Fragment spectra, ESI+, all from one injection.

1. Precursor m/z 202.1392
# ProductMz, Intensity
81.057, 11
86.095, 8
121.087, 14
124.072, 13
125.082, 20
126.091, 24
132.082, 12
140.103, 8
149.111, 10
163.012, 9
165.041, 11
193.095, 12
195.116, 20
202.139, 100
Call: Not annotated. RT 3.1 min.

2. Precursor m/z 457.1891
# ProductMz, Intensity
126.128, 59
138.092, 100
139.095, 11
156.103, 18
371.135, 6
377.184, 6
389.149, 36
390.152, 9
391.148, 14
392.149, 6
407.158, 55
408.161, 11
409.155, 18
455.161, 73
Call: Fragments with one fitting formula: 156.103 C8H14NO2+, 138.092 C8H12NO+, 126.128 C8H16N+. RT 3.1 min.

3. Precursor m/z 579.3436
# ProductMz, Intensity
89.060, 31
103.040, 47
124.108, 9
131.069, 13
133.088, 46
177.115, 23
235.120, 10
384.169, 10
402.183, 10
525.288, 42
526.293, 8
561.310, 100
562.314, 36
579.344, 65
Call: Fragments with one fitting formula: 103.040 C4H7O3+, 89.060 C4H9O2+. Often a marker: 89.060 (polyethylene glycol unit); isomers are possible. RT 3.1 min.

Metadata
Source: Homo sapiens
Instrument: maXis
Study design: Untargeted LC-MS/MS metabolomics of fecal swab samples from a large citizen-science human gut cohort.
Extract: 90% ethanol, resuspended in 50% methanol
Material: feces
Data set: AmericanGut3K dataset
